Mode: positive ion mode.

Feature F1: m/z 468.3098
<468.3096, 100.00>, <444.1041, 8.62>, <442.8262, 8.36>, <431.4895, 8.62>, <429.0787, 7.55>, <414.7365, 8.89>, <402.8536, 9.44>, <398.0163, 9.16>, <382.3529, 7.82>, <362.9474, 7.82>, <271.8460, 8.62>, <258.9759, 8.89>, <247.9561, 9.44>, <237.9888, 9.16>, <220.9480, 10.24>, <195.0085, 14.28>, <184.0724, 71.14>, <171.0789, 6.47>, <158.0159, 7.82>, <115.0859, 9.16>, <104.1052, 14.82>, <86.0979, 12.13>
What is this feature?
Tentative composition C22H47NO7P+. It comes off at 7.7 min.

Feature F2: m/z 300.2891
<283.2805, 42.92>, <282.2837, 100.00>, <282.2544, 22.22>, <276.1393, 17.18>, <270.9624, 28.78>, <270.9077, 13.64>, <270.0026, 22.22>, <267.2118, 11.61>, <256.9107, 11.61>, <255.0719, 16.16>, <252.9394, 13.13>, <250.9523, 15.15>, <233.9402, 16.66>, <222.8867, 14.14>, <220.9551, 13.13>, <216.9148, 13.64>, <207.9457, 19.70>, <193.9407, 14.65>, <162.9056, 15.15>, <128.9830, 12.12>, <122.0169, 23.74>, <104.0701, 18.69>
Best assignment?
Ion formula C18H38NO2+; adduct and structure open. Much of the strong signal is not assigned to this ion. It comes off at 7.9 min.

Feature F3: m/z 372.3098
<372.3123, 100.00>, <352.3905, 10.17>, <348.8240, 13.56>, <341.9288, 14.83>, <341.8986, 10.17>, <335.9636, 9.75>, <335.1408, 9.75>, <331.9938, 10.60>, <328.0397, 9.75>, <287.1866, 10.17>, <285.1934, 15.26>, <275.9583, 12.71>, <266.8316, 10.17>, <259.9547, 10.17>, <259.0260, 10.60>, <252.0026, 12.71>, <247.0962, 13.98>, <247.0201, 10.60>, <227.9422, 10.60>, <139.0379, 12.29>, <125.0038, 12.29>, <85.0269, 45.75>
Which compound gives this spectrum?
Tentative composition C21H42NO4+. Much of the strong signal is not assigned to this ion. It comes off at 8.0 min.

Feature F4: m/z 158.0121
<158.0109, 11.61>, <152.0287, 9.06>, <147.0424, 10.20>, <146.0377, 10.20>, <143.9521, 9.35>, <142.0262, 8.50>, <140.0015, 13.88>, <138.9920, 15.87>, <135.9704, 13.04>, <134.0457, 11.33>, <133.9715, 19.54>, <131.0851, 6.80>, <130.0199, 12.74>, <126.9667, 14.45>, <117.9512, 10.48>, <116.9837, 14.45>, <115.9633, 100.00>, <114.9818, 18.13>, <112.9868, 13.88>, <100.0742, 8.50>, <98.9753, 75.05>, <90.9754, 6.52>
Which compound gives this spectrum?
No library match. Formula: undetermined. Losses from the precursor: H2O to 140.0015. It comes off at 8.6 min.

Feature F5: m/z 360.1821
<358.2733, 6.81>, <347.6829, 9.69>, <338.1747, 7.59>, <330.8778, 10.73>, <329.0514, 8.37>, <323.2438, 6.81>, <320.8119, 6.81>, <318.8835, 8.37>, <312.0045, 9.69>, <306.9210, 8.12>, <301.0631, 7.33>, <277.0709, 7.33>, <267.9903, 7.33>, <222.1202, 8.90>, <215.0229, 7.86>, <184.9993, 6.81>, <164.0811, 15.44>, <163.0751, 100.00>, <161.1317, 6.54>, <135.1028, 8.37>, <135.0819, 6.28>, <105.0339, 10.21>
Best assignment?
Ion formula C20H26NO5+; adduct and structure open. This scan alone may not settle the call. (p = 0.96). It comes off at 8.8 min.

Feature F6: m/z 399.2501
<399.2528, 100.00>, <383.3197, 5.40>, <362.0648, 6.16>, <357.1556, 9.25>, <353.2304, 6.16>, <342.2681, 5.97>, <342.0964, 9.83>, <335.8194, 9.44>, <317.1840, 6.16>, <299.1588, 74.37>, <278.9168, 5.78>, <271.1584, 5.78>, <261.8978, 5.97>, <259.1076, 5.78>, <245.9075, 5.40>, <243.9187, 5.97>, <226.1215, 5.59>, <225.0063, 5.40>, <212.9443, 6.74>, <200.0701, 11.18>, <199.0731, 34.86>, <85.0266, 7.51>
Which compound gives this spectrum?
[M+H]+ of C18H39O7P; a weak lead is Tri(butoxyethyl)phosphate, CCCCOCCOP(=O)(OCCOCCCC)OCCOCCCC or something close to it. (p = 0.58). It comes off at 8.8 min.
Possible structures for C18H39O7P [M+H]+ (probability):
Tri(butoxyethyl)phosphate, CCCCOC(C)OP(=O)(OC(C)OCCCC)OC(C)OCCCC: 53%
tris[1-(2-methylpropoxy)ethyl] phosphate, CC(C)COC(C)OP(=O)(OC(C)OCC(C)C)OC(C)OCC(C)C: 6%
not listed: 41%

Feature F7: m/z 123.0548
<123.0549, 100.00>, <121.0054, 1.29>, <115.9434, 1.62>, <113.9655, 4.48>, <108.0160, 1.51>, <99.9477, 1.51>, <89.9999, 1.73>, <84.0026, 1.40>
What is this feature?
Tentative composition C6H7N2O+. It comes off at 8.9 min.

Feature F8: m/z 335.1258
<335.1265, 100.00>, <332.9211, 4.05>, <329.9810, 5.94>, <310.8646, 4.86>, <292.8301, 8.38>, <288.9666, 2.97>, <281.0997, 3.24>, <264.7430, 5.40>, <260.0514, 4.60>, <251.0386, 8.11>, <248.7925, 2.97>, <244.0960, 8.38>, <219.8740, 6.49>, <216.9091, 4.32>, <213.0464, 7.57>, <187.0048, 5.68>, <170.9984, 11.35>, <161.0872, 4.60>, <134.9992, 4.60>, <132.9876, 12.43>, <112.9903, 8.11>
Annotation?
Ion formula C19H20NaO4+; adduct and structure open. Another ion of the same compound would help confirm this. It comes off at 8.9 min.

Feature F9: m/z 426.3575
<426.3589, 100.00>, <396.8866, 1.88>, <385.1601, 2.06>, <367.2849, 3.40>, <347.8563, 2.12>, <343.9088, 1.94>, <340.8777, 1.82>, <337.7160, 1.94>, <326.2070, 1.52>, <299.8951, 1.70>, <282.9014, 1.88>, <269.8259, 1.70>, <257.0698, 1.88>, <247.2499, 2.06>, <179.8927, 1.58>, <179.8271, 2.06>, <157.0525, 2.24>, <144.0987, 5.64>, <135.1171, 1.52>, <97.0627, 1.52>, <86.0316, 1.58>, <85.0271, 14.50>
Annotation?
Ion formula C25H48NO4+; adduct and structure open. It comes off at 9.0 min.

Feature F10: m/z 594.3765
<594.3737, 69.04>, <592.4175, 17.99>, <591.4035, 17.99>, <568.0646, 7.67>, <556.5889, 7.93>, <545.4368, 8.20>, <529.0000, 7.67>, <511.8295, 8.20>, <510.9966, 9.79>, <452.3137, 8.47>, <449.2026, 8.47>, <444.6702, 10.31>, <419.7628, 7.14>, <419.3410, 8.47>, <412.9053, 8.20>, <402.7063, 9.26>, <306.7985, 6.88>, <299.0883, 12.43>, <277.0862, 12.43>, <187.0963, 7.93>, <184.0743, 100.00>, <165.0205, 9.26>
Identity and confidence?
Tentatively the lipid PC 21:1;O (C29H56NO9P, [M+H]+). (p = 0.58). It comes off at 9.0 min.

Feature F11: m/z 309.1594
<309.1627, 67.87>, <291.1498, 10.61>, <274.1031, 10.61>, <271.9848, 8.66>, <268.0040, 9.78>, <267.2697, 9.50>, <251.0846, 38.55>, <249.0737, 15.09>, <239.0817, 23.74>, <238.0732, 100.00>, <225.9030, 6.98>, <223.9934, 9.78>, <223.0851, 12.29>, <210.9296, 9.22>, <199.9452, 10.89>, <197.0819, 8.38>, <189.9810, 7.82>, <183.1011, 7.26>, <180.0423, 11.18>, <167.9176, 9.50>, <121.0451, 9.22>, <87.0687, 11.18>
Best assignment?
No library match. Candidate ion formulas, none certain: C17H26O3P+ (36% of fragment height). Losses from the precursor: H2O to 291.1498. It comes off at 9.0 min.

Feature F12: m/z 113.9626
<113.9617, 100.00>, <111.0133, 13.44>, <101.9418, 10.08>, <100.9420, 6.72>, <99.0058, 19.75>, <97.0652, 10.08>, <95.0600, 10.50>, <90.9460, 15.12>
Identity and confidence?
Likely iron adduct ion: FeC2H4NO+. This scan alone may not settle the call. (p = 0.92). It comes off at 9.2 min.

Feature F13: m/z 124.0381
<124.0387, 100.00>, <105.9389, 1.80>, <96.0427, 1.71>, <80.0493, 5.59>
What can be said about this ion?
Likely formula C6H5NO2 ([M+H]+, ion C6H6NO2+). This scan alone may not settle the call. (p = 0.80). It comes off at 9.3 min.
Possible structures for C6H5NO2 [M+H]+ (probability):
nicotinic acid, O=C(O)c1cccnc1: 46%
Isonicotinic acid, O=C(O)c1ccncc1: 11%
Picolinic acid, O=C(O)c1ccccn1: 8%
not listed: 35%

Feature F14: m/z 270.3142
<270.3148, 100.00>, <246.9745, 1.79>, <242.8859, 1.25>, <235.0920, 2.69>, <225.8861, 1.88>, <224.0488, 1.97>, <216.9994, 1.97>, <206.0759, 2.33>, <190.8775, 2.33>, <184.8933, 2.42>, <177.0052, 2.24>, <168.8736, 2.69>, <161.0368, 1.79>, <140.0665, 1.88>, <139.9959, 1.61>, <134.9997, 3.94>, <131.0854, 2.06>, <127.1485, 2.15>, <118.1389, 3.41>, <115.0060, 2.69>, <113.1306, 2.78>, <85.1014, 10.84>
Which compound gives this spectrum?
Ion formula C18H40N+; adduct and structure open. It comes off at 9.3 min.

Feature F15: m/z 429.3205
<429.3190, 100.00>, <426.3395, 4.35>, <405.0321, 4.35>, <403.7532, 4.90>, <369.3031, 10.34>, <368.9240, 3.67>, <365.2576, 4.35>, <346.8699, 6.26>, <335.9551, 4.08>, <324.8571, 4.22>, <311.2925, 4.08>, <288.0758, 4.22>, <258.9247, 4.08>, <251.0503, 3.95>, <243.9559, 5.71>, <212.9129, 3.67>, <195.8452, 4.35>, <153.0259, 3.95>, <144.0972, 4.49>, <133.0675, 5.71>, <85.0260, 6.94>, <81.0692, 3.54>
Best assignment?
Tentative composition C24H45O6+. It comes off at 9.5 min.

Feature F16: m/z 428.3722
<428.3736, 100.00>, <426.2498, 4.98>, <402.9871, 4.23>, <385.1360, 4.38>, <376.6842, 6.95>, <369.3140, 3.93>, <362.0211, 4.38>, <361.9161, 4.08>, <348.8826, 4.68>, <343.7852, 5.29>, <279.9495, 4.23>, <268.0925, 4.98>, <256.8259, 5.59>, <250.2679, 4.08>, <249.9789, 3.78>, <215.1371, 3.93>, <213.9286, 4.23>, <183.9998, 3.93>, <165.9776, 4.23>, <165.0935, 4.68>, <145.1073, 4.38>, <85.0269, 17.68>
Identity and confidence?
Tentative composition C25H50NO4+. It comes off at 9.6 min.

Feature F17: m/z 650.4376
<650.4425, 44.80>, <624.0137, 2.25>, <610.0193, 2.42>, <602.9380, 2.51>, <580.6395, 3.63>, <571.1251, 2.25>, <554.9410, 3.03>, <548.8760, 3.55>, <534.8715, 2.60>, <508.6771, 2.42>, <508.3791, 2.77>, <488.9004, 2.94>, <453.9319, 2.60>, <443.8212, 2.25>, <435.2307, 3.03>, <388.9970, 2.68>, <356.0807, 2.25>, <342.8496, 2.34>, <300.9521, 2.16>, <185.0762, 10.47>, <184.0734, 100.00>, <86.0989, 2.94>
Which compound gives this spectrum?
Likely the lipid PC 25:1;O (C33H64NO9P, [M+H]+). (p = 0.75). It comes off at 9.7 min.

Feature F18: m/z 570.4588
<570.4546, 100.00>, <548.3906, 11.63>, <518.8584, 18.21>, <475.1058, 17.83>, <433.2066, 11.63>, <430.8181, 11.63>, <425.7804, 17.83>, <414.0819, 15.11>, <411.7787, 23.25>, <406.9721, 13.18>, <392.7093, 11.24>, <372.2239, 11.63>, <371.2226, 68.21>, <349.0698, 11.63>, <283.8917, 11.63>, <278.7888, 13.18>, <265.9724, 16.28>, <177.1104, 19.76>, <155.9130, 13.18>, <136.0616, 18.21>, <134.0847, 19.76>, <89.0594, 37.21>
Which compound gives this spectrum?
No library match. Formula: undetermined. It comes off at 9.9 min.

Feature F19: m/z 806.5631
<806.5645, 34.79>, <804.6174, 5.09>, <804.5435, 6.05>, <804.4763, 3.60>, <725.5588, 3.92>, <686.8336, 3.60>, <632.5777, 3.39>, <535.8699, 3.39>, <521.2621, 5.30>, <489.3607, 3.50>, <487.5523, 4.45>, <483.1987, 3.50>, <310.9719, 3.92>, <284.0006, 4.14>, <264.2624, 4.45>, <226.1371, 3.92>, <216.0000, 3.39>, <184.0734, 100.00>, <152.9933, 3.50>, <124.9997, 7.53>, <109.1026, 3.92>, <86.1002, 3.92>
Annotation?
Tentative composition C46H81NO8P+. (p = 0.58). It comes off at 10.2 min.

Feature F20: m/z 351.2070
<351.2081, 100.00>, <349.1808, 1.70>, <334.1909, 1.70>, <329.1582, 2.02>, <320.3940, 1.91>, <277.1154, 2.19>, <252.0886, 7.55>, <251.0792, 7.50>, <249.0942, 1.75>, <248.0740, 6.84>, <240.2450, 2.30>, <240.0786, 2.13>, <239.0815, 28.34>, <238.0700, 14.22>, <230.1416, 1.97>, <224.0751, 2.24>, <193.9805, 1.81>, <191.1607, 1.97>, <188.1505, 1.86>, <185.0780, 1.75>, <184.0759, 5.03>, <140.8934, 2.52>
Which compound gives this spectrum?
Likely formula C22H26N2O2 ([M+H]+, ion C22H27N2O2+). (p = 0.87). It comes off at 10.3 min.
Possible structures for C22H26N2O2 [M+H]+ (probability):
1,5-bis(butylamino)anthracene-9,10-dione, CCCCNc1cccc2c1C(=O)c1cccc(NCCCC)c1C2=O: 4%
1,4-Bis(butylamino)anthracene-9,10-dione, CCCCNc1ccc(NCCCC)c2c1C(=O)c1ccccc1C2=O: 4%
1-amino-4-(octylamino)anthracene-9,10-dione, CCCCCCCCNc1ccc(N)c2c1C(=O)c1ccccc1C2=O: 3%
not listed: 89%

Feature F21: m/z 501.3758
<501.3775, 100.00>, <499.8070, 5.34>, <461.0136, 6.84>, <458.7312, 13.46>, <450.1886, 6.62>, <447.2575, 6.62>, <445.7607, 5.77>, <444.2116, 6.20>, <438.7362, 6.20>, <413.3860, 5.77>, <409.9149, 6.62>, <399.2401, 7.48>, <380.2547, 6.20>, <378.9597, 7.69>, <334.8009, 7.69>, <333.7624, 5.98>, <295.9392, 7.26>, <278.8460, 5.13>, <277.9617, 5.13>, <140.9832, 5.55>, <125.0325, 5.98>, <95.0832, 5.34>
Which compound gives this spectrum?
Tentative composition C26H54NaO7+. Another ion of the same compound would help confirm this. It comes off at 10.4 min.

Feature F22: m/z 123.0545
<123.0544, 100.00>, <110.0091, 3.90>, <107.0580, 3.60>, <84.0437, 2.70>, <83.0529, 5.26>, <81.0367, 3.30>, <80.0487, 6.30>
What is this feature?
Tentatively Nicotinamide, NC(=O)c1cccnc1 (C6H6N2O, [M+H]+). It comes off at 10.6 min.

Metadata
MS platform: maXis
Run details: run type: pooled QC
Study: CalTech murine model autism study
Keywords: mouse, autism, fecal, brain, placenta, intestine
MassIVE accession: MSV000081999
